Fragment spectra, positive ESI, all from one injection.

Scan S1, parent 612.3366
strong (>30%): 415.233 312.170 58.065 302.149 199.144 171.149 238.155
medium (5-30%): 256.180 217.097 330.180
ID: By mass alone: 171.149 C9H19N2O+, 58.065 C3H8N+. No confident formula. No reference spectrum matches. Retention 4.6 min.

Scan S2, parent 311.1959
strong (>30%): 311.196 [precursor] 265.191 [C15H25N2O2+] 86.096 [C5H12N+]
medium (5-30%): 256.180 266.173 220.169 [C14H22NO+] 138.127 [C9H16N+] 283.201 [C15H27N2O3+]
weak (<5%): 156.102 [C8H14NO2+] 206.117 [C12H16NO2+]
ID: Ion C16H27N2O4+, likely [M+H]+ of C16H26N2O4; structure open. Estimated probability 0.80. Retention 4.5 min.

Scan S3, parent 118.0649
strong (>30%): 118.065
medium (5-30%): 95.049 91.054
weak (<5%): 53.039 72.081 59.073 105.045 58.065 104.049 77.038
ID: Ion formula C8H8N+; adduct and structure open. Retention 4.4 min.

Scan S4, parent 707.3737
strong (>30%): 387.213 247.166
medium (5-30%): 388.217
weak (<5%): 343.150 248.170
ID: Candidate ion formulas, none certain: C39H56NaO10+ 0.14. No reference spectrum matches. Retention 4.5 min.

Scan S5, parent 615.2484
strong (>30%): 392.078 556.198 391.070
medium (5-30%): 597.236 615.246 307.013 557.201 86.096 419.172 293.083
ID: Candidate ion formulas, none certain: C33H38F3N2O4S+ 0.79; C38H35N2O6+ 0.20. The first would be C33H37F3N2O4S as [M+H]+. Assuming C33H38F3N2O4S+: assigned ions: 597.236 C33H36F3N2O3S+, 419.172 C26H22F3N2+, 391.070 C19H14F3N2O2S+, 86.096 C5H12N+. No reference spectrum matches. Retention 4.5 min.

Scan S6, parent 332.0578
strong (>30%): 314.047 [C16H12NO4S+] 332.058 [precursor]
medium (5-30%): 315.051 286.054 60.045 [C2H6NO+] 314.268
weak (<5%): 109.101 291.063 123.044 [C7H7O2+] 81.070
ID: Best ion formula, uncertain: C16H14NO5S+. Estimated probability 0.60. Retention 4.8 min.
Ranked candidates for C16H13NO5S [M+H]+: Altenusinoide A, COc1cc(O)c(C(=O)O)c(-c2c(C)cc(O)c3ncsc23)c1 16%; Altenusinoide B, COc1cc(O)c(C(=O)O)c(-c2cc(O)c3ncsc3c2C)c1 10%; other 74%

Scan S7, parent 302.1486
strong (>30%): 58.065 [C3H8N+] 189.102 [C11H13N2O+]
medium (5-30%): 217.096 [C12H13N2O2+] 132.080 [C9H10N+] 146.096 [C10H12N+] 302.150 [precursor]
weak (<5%): 190.105 91.054 69.070
ID: Ion C16H20N3O3+, likely [M+H]+ of C16H19N3O3; structure open. Estimated probability 0.74. Retention 4.6 min.
Ranked candidates for C16H19N3O3 [M+H]+: CC1C(=O)N(C)C(=Cc2ccccc2)C(=O)NCC(=O)N1C (in silico) 15%; other 85%

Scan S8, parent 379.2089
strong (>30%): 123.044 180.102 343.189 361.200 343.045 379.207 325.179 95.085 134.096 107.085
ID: Neutral losses: 2 H2O to 343.189. By mass alone: 134.096 C9H12N+, 123.044 C7H7O2+, 107.085 C8H11+, 95.085 C7H11+. No confident formula. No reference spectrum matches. Retention 4.5 min.

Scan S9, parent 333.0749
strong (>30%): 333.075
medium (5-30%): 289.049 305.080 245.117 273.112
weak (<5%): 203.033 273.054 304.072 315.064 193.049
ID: Ion formula C20H13O5+; adduct and structure open. Retention 4.4 min.

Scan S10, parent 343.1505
strong (>30%): 343.150 [precursor] 203.104 [C11H16NaO2+] 163.036 [C7H8NaO3+]
medium (5-30%): 204.107
weak (<5%): 308.258 164.039 82.065
ID: Ion C18H24NaO5+, likely [M+Na]+ of C18H24O5; structure open. Estimated probability 0.80. Retention 4.5 min.

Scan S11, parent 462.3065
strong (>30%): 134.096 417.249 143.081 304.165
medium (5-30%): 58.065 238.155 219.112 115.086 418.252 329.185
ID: Neutral losses: C2H7N to 417.249. By mass alone: 143.081 C6H11N2O2+, 134.096 C9H12N+, 115.086 C5H11N2O+, 58.065 C3H8N+. Candidate ion formulas, none certain: C24H40N5O4+ 0.26. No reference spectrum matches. Retention 4.6 min.

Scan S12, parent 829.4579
strong (>30%): 415.233 58.065 [C3H8N+] 312.170 [C18H22N3O2+] 199.144 [C10H19N2O2+] 171.149 [C9H19N2O+]
medium (5-30%): 302.149 [C16H20N3O3+] 330.180 [C18H24N3O3+] 217.097 [C12H13N2O2+] 358.212 [C20H28N3O3+] 256.180 [C16H22N3+]
ID: Best ion formula, uncertain: C44H61N8O8+. Estimated probability 0.81. Retention 4.6 min.

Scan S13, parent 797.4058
strong (>30%): 437.215
medium (5-30%): 438.218 383.182 [C21H28NaO5+]
weak (<5%): 401.194
ID: Best ion formula, uncertain: C42H62NaO13+. This ion alone may not settle the call. Estimated probability 0.66. Retention 4.7 min.

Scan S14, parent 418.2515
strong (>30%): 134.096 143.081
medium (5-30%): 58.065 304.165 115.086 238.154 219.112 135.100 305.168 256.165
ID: Best ion formula, uncertain: C22H33N4O4+. The selected precursor is its M+1 isotope peak. Estimated probability 0.67. Retention 4.6 min.

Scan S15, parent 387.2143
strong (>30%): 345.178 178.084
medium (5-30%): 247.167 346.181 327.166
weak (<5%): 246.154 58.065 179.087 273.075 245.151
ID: Ion C21H32NaO5+, likely [M+Na]+ of C21H32O5; structure open. Retention 4.7 min.

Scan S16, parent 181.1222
strong (>30%): 181.122 [precursor] 134.096
medium (5-30%): 163.075 120.044 135.117 [C10H15+] 139.075 [C8H11O2+] 163.111 [C11H15O+] 135.080 [C9H11O+] 107.085 [C8H11+] 138.091
ID: Ion formula C11H17O2+; adduct and structure open. Estimated probability 1.00. Retention 4.7 min.

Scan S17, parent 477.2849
strong (>30%): 459.272 [C27H39O6+] 281.153 113.059 [C6H9O2+] 85.065 [C5H9O+] 477.284 [precursor] 423.251 [C27H35O4+] 311.200 [C21H27O2+] 441.261
medium (5-30%): 401.231 [C24H33O5+] 405.241 [C27H33O3+]
ID: Ion C27H41O7+, likely [M+H]+ of C27H40O7; structure open. Estimated probability 0.77. Retention 4.8 min.

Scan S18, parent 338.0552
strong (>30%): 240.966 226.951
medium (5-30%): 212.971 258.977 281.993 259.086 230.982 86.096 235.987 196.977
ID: Likely inorganic or metal-containing ion. Estimated probability 0.80. Retention 4.8 min.

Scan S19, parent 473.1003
strong (>30%): 314.047 [C16H12NO4S+] 376.048 [C17H14NO7S+] 473.100 [precursor] 409.084 [C21H17N2O5S+] 427.095 [C21H19N2O6S+] 358.037 [C17H12NO6S+] 455.090 [C22H19N2O7S+] 70.065 [C4H8N+]
medium (5-30%): 114.055 [C5H8NO2+] 312.032 [C16H10NO4S+]
ID: Ion C22H21N2O8S+, likely [M+H]+ of C22H20N2O8S; structure open. Estimated probability 0.81. Retention 4.8 min.

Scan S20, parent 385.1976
strong (>30%): 385.198 [precursor] 245.151 [C14H22NaO2+]
medium (5-30%): 163.036 [C7H8NaO3+]
weak (<5%): 246.154
ID: Ion C21H30NaO5+, likely [M+Na]+ of C21H30O5; structure open. Estimated probability 0.72. Retention 4.8 min.
Ranked candidates for C21H30O5 [M+Na]+: Talarolutin A, CC1CC(=O)C2=C(O1)OC1(C)CCC3C(C)(C)C(O)CC(=O)C3(C)C1C2 6%; CC1CC(=O)C2=C(O1)OC1(C)CCC3(O)C(C)(C)CCC(=O)C3(C)C1C2 4%; other 90%

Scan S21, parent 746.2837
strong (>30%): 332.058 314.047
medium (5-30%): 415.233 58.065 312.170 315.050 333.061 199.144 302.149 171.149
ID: By mass alone: 171.149 C9H19N2O+, 58.065 C3H8N+. No confident formula. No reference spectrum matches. Retention 4.6 min.

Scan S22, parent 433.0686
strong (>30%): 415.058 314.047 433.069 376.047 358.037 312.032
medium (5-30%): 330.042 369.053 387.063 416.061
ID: Reads as iron adduct ion (FeC18H21N2O7+). Estimated probability 0.57. Retention 4.5 min.

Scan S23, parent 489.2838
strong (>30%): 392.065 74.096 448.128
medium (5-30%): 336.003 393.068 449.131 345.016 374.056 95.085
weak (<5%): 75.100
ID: Best ion formula, uncertain: C28H41O7+. This scan alone may not settle the call. Some main peaks are unassigned, so the spectrum may be mixed. Retention 4.5 min.

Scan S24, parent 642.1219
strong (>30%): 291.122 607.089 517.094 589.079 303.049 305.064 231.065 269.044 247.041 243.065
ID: No confident formula. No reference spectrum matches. Retention 4.5 min.

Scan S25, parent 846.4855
strong (>30%): 415.233 312.170 [C18H22N3O2+]
medium (5-30%): 302.149 [C16H20N3O3+] 199.144 [C10H19N2O2+] 171.149 [C9H19N2O+] 238.155 [C12H20N3O2+] 416.236 217.097 [C12H13N2O2+] 330.180 [C18H24N3O3+] 358.212 [C20H28N3O3+]
ID: Likely Tentoxin, CC(C)CC1NC(=O)C(C)N(C)C(=O)CNC(=O)C(=Cc2ccccc2)N(C)C1=O or a close isomer (C22H30N4O4, [2M+NH4]+). This ion alone may not settle the call. Estimated probability 0.83. Retention 4.6 min.

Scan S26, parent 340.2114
strong (>30%): 340.211 [precursor] 198.112 [C10H16NO3+] 224.128 [C12H18NO3+]
medium (5-30%): 307.164 226.107 [C11H16NO4+] 153.091 [C9H13O2+] 151.039 [C8H7O3+] 71.085 [C5H11+] 86.096 [C5H12N+] 154.050 [C7H8NO3+]
ID: Ion C18H30NO5+, likely [M+H]+ of C18H29NO5; structure open. Estimated probability 0.85. Retention 4.7 min.

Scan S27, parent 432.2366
strong (>30%): 432.237 [precursor] 414.227 [C24H32NO5+] 58.065 [C3H8N+] 392.065 370.200 [C22H28NO4+] 358.037 83.049 [C5H7O+] 415.232 415.058 376.050
ID: Best ion formula, uncertain: C24H34NO6+. Estimated probability 0.84. Retention 4.8 min.

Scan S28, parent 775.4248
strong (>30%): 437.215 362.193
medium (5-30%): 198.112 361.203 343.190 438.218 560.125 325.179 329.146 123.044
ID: By mass alone: 123.044 C7H7O2+. No confident formula. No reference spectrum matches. Retention 4.7 min.

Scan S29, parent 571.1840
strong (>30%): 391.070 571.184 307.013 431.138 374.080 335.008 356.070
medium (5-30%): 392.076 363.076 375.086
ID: Candidate ion formulas, none certain: C27H31N4O8S+ 0.18. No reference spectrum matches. Retention 4.5 min.

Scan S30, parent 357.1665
strong (>30%): 357.166 [precursor] 177.052 [C8H10NaO3+] 203.104 [C11H16NaO2+]
medium (5-30%): 58.065
weak (<5%): 132.081 196.095 211.144 204.107 178.055 188.070
ID: Ion C19H26NaO5+, likely [M+Na]+ of C19H26O5; structure open. This scan alone may not settle the call. Estimated probability 0.86. Retention 4.8 min.

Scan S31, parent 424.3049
strong (>30%): 123.044 [C7H7O2+] 169.049 [C8H9O4+] 361.236 [C22H33O4+] 257.084 343.226 [C22H31O3+]
medium (5-30%): 407.256 85.065 [C5H9O+] 189.163 [C14H21+] 213.094 95.085 [C7H11+]
ID: Best ion formula, uncertain: C24H42NO5+. Estimated probability 0.82. Retention 4.8 min.
Ranked candidates for C24H38O5 [M+NH4]+: 6,7-Diacetoxy-8,14-labdadiene-13-ol, C=CC(C)(O)CCC1=C(C)C(OC(C)=O)C(OC(C)=O)C2C(C)(C)CCCC12C 10%; CC(=O)OC1C(C)=C(CCC(C)=CCO)C2(C)CCCC(C)(C)C2C1OC(C)=O 4%; other 86%

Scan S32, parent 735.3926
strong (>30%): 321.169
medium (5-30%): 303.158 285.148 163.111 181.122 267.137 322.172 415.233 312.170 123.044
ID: By mass alone: 163.111 C11H15O+, 123.044 C7H7O2+. No confident formula. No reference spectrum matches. Retention 4.6 min.

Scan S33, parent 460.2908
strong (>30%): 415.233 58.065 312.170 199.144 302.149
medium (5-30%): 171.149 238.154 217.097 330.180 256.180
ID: Neutral losses: C2H7N to 415.233. By mass alone: 171.149 C9H19N2O+, 58.065 C3H8N+. Candidate ion formulas, none certain: C24H38N5O4+ 0.25. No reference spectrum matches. Retention 4.7 min.

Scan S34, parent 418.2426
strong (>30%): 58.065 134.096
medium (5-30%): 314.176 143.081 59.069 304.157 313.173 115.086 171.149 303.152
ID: By mass alone: 171.149 C9H19N2O+, 143.081 C6H11N2O2+, 134.096 C9H12N+, 115.086 C5H11N2O+, 58.065 C3H8N+. No confident formula. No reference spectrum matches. Retention 4.5 min.

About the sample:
Source: Alternaria
Acquired on: Q Exactive
Preparation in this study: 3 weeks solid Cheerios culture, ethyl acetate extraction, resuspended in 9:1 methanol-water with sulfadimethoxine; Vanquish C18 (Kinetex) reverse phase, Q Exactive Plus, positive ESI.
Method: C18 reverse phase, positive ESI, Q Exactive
Time: 3 weeks
Extract: ethyl acetate
Material: fungal culture extract
Dataset: Chemical and Genetic Fungal Diversity
